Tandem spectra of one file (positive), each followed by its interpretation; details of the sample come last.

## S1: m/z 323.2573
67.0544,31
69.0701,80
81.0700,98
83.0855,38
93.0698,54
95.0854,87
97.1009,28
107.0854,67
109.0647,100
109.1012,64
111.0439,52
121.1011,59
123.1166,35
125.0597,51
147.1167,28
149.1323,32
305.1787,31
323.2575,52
By mass alone: 149.1323 C11H17+, 147.1167 C11H15+, 125.0597 C7H9O2+, 123.1166 C9H15+, 121.1011 C9H13+, 111.0439 C6H7O2+, 109.1012 C8H13+, 109.0647 C7H9O+, 107.0854 C8H11+, 97.1009 C7H13+, 95.0854 C7H11+, 93.0698 C7H9+, 83.0855 C6H11+, 81.0700 C6H9+, 69.0701 C5H9+, 67.0544 C5H7+. No confident formula. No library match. Observed at 4.3 min.

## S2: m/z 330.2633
70.0653,22 C4H8N+
81.0699,17 C6H9+
95.0854,14 C7H11+
109.1011,11 C8H13+
112.0866,10
115.0866,9
116.0703,13 C5H10NO2+
144.1377,10 C8H18NO+
158.0926,38
166.1227,34 C10H16NO+
175.1189,18
184.1331,100 C10H18NO2+
200.1645,11 C11H22NO2+
202.1436,58 C10H20NO3+
270.2058,11 C15H28NO3+
295.2261,12 C18H31O3+
312.2531,11 C18H34NO3+
330.2598,28 C18H36NO4+ precursor
Likely formula C18H35NO4 ([M+H]+, ion C18H36NO4+). Confidence 0.82. Observed at 4.2 min.

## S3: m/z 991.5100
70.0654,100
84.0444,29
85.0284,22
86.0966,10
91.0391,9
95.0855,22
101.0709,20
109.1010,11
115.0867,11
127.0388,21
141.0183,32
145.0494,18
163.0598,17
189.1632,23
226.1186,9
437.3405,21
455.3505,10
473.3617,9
By mass alone: 145.0494 C6H9O4+, 141.0183 C6H5O4+, 127.0388 C6H7O3+, 115.0867 C5H11N2O+, 109.1010 C8H13+, 101.0709 C4H9N2O+, 95.0855 C7H11+, 91.0391 C3H7O3+, 86.0966 C5H12N+, 85.0284 C4H5O2+, 84.0444 C4H6NO+, 70.0654 C4H8N+. No confident formula. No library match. Observed at 4.3 min.

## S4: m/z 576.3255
70.0655,3
84.0449,4
86.0966,25 C5H12N+
104.1068,100 C5H14NO+
146.9820,6 C2H5NaO4P+
393.2599,18 C21H38NaO5+
440.0953,3
517.2535,31 C23H43NaO9P+
Likely formula C26H52NO9P ([M+Na]+, ion C26H52NNaO9P+). Confidence 0.97. Observed at 4.5 min.
Structure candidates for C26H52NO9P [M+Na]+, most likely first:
- CC(=O)OC(COCCCCCCCCCCCCCCCC(=O)O)COP(=O)([O-])OCC[N+](C)(C)C (6%)
- something else (94%)

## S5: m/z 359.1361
55.0547,24 C4H7+
67.0545,56 C5H7+
69.0701,29 C5H9+
79.0543,36 C6H7+
81.0700,57 C6H9+
83.0856,23 C6H11+
93.0698,60 C7H9+
95.0854,49 C7H11+
97.1011,24 C7H13+
107.0854,52 C8H11+
109.1011,47 C8H13+
121.1010,34 C9H13+
133.1008,22 C10H13+
135.1164,37 C10H15+
149.1324,23
172.1692,33
277.2162,25
359.1366,100 C20H20N2NaO3+ precursor
Ion formula probably C20H20N2NaO3+. Another ion of the same compound would help confirm this. Confidence 0.74. Observed at 4.5 min.

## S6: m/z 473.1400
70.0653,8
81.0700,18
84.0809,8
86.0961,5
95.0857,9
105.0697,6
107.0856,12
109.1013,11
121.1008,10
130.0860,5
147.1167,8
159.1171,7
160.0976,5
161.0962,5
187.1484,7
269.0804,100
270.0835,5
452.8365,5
Formula candidates: C19H25N2O12+ (score 0.63, explains 89%). Top candidate: [M+H]+ of C19H24N2O12. If C19H25N2O12+: peaks explained: 269.0804 C16H13O4+, 187.1484 C14H19+, 161.0962 C11H13O+, 160.0976 C7H14NO3+, 159.1171 C12H15+, 147.1167 C11H15+, 130.0860 C6H12NO2+, 121.1008 C9H13+, 109.1013 C8H13+, 107.0856 C8H11+, 105.0697 C8H9+, 95.0857 C7H11+, 86.0961 C5H12N+, 84.0809 C5H10N+, 81.0700 C6H9+, 70.0653 C4H8N+. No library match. Observed at 4.2 min.

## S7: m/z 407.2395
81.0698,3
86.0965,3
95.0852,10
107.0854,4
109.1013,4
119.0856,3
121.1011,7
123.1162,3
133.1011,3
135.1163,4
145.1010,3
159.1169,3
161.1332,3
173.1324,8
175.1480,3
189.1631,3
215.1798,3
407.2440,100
By mass alone: 173.1324 C13H17+, 159.1169 C12H15+, 145.1010 C11H13+, 135.1163 C10H15+, 133.1011 C10H13+, 123.1162 C9H15+, 121.1011 C9H13+, 119.0856 C9H11+, 109.1013 C8H13+, 107.0854 C8H11+, 95.0852 C7H11+, 86.0965 C5H12N+, 81.0698 C6H9+. No confident formula. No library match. Observed at 4.5 min.

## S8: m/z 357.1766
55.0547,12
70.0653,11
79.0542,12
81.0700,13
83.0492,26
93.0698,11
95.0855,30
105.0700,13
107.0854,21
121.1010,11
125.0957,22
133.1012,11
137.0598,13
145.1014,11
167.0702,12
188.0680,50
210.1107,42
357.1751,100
By mass alone: 145.1014 C11H13+, 137.0598 C8H9O2+, 133.1012 C10H13+, 125.0957 C8H13O+, 121.1010 C9H13+, 107.0854 C8H11+, 105.0700 C8H9+, 95.0855 C7H11+, 93.0698 C7H9+, 83.0492 C5H7O+, 81.0700 C6H9+, 79.0542 C6H7+, 70.0653 C4H8N+, 55.0547 C4H7+. Formula candidates: C15H25N4O6+ (score 0.42, explains 100%). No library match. Observed at 4.1 min.

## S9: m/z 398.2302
60.0812,5 C3H10N+
70.0654,8 C4H8N+
81.0700,3
86.0965,20 C5H12N+
104.1069,88 C5H14NO+
124.9997,7 C2H6O4P+
184.0733,100 C5H15NO4P+
215.1643,8 C12H23O3+
380.2197,8 C17H35NO6P+
398.2299,11 C17H37NO7P+ precursor
Likely the lipid LPC 9:0 (C17H36NO7P, [M+H]+). Confidence 0.71. Observed at 4.1 min.

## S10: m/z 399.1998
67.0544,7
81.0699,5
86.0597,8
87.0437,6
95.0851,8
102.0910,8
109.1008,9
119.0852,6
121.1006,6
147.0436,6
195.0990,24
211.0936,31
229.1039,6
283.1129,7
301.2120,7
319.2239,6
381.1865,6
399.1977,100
By mass alone: 121.1006 C9H13+, 119.0852 C9H11+, 109.1008 C8H13+, 102.0910 C5H12NO+, 95.0851 C7H11+, 87.0437 C4H7O2+, 86.0597 C4H8NO+, 81.0699 C6H9+, 67.0544 C5H7+. No confident formula. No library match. Observed at 4.5 min.

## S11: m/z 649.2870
70.0654,37 C4H8N+
124.0756,55 C7H10NO+
146.0598,18 C9H8NO+
162.0546,36 C9H8NO2+
174.0544,25 C10H8NO2+
177.0542,23 C10H9O3+
204.0657,43 C11H10NO3+
206.0810,26 C11H12NO3+
243.1129,30 C14H15N2O2+
285.1232,54 C16H17N2O3+
286.1273,32 C13H20NO6+
297.1228,42 C17H17N2O3+
303.1331,100 C16H19N2O4+
315.1330,19 C17H19N2O4+
329.1472,18 C15H23NO7+•
416.1593,22 C24H22N3O4+
474.1642,21 C26H24N3O6+
599.2487,23 C33H35N4O7+
Ion formula probably C34H41N4O9+. Another ion of the same compound would help confirm this. Confidence 0.82. Observed at 3.9 min.

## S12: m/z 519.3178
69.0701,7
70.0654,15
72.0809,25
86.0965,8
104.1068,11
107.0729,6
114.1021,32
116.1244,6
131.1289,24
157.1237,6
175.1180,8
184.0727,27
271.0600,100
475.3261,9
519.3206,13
By mass alone: 131.1289 C5H15N4+, 114.1021 C5H12N3+, 104.1068 C5H14NO+, 86.0965 C5H12N+, 72.0809 C4H10N+, 70.0654 C4H8N+, 69.0701 C5H9+. No confident formula. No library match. Observed at 4.6 min.

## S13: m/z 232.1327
67.0545,15 C5H7+
81.0700,19 C6H9+
91.0541,18 C7H7+
93.0699,14 C7H9+
95.0854,23 C7H11+
105.0697,15 C8H9+
107.0852,14 C8H11+
119.0854,26 C9H11+
121.1010,12 C9H13+
131.0854,22 C10H11+
133.1009,17 C10H13+
145.1010,20 C11H13+
147.1164,19 C11H15+
159.1167,15 C12H15+
173.1324,14 C13H17+
187.1481,26
204.1013,55 C12H14NO2+
232.1329,100 C14H18NO2+ precursor
Ion formula probably C14H18NO2+. Confidence 0.84. Observed at 4.5 min.

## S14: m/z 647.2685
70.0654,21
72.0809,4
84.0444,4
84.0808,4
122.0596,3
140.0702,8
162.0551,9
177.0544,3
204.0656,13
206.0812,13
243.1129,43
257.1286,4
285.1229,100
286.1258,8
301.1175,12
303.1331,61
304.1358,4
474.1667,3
By mass alone: 140.0702 C7H10NO2+, 70.0654 C4H8N+. No confident formula. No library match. Observed at 4.0 min.

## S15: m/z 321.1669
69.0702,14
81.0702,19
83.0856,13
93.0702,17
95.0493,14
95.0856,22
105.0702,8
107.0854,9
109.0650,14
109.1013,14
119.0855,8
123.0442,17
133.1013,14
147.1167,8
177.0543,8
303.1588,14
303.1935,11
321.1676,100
By mass alone: 147.1167 C11H15+, 133.1013 C10H13+, 123.0442 C7H7O2+, 119.0855 C9H11+, 109.1013 C8H13+, 109.0650 C7H9O+, 107.0854 C8H11+, 105.0702 C8H9+, 95.0856 C7H11+, 95.0493 C6H7O+, 93.0702 C7H9+, 83.0856 C6H11+, 81.0702 C6H9+, 69.0702 C5H9+. No confident formula. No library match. Observed at 4.5 min.

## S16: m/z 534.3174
60.0812,6 C3H10N+
86.0965,19 C5H12N+
104.1069,96 C5H14NO+
124.9996,8 C2H6O4P+
184.0732,100 C5H15NO4P+
534.3193,11 C26H49NO8P+ precursor
Likely the lipid PC 18:2 (C26H48NO8P, [M+H]+). Confidence 0.88. Observed at 4.4 min.

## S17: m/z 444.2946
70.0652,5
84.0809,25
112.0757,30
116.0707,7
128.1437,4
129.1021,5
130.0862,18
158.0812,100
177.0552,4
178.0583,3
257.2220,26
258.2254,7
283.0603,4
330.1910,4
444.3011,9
By mass alone: 158.0812 C7H12NO3+, 130.0862 C6H12NO2+, 129.1021 C6H13N2O+, 116.0707 C5H10NO2+, 112.0757 C6H10NO+, 84.0809 C5H10N+, 70.0652 C4H8N+. No confident formula. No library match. Observed at 4.1 min.

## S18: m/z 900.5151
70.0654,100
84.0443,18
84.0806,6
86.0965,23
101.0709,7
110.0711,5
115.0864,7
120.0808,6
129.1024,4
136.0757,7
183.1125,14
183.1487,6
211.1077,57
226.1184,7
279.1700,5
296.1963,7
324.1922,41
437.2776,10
By mass alone: 136.0757 C8H10NO+, 120.0808 C8H10N+, 115.0864 C5H11N2O+, 110.0711 C5H8N3+, 101.0709 C4H9N2O+, 86.0965 C5H12N+, 84.0806 C5H10N+, 84.0443 C4H6NO+, 70.0654 C4H8N+. No confident formula. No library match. Observed at 4.2 min.

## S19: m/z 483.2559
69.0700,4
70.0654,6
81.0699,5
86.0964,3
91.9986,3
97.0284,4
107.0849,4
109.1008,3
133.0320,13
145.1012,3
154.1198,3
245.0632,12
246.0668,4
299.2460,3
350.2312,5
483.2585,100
By mass alone: 145.1012 C11H13+, 109.1008 C8H13+, 107.0849 C8H11+, 97.0284 C5H5O2+, 86.0964 C5H12N+, 81.0699 C6H9+, 70.0654 C4H8N+, 69.0700 C5H9+. No confident formula. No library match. Observed at 4.1 min.

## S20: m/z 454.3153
81.0700,5 C6H9+
93.0700,4 C7H9+
95.0857,10 C7H11+
105.0696,4 C8H9+
107.0855,9 C8H11+
109.1012,8 C8H13+
119.0857,4 C9H11+
121.1010,4 C9H13+
126.0912,14 C7H12NO+
144.1019,100 C7H14NO2+
145.0285,8 C9H5O2+
147.0437,6 C9H7O2+
159.1167,5 C12H15+
177.0546,32 C10H9O3+
189.1638,5 C14H21+
191.0703,49 C11H11O3+
279.1703,13
454.3187,8 C25H44NO6+ precursor
Ion formula probably C25H44NO6+. Confidence 0.57. Observed at 4.1 min.

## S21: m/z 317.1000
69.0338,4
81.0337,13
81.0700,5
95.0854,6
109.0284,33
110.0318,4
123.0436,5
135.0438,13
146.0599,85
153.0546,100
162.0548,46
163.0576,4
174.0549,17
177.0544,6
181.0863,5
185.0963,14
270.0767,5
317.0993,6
By mass alone: 153.0546 C8H9O3+, 109.0284 C6H5O2+, 95.0854 C7H11+, 81.0337 C5H5O+. No confident formula. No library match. Observed at 4.0 min.

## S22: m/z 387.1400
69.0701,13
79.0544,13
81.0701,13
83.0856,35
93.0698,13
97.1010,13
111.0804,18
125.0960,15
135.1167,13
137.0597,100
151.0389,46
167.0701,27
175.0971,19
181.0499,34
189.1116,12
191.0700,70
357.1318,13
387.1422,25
By mass alone: 135.1167 C10H15+, 125.0960 C8H13O+, 111.0804 C7H11O+, 97.1010 C7H13+, 93.0698 C7H9+, 83.0856 C6H11+, 81.0701 C6H9+, 79.0544 C6H7+, 69.0701 C5H9+. Formula candidates: C16H23N2O9+ (score 0.37, explains 91%); C14H28O10P+ (score 0.14, explains 95%). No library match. Observed at 4.1 min.

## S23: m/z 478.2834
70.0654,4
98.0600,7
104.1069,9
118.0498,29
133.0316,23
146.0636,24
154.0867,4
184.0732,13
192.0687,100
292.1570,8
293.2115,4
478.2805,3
By mass alone: 118.0498 C4H8NO3+, 104.1069 C5H14NO+, 98.0600 C5H8NO+. Formula candidates: C23H44NO7S+ (score 0.10, explains 97%). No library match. Observed at 4.2 min.

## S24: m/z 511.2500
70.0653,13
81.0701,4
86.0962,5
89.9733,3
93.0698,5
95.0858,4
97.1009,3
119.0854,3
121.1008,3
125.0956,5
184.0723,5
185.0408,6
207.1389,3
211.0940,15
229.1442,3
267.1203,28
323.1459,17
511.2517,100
By mass alone: 121.1008 C9H13+, 119.0854 C9H11+, 97.1009 C7H13+, 95.0858 C7H11+, 93.0698 C7H9+, 86.0962 C5H12N+, 81.0701 C6H9+, 70.0653 C4H8N+. No confident formula. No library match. Observed at 4.5 min.

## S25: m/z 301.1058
70.0655,4
109.0283,11 C6H5O2+
109.1011,4
121.1010,4
137.0590,7 C8H9O2+
146.0599,26
177.0543,4
181.0645,11 C13H9O+
210.0675,8
226.0622,17 C14H10O3+•
240.0773,8
241.0857,100 C15H13O3+
242.0890,7
269.0515,4
269.0801,58 C16H13O4+
286.0466,9
286.0823,12 C16H14O5+•
301.1063,55 C17H17O5+ precursor
[M+H]+ of C17H16O5; a weak lead is 3,4,6-trimethoxyphenanthrene-2,7-diol, COc1cc2c(ccc3cc(O)c(OC)c(OC)c32)cc1O or something close to it. Confidence 0.64. Observed at 4.0 min.

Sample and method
Source given for the study: C57BL/6N
Mass spectrometer: Q Exactive
Sample metadata: time: surgery; method: C18 reverse phase, positive mode, Q Exactive; material: control food; extract: methanol-water (1:1); latitude and longitude as deposited: 42.06 N, 87.67 W
Title: ONR Primary - Stool
Keywords: sleep, GNPS, ONR, Stool, Metabolomics
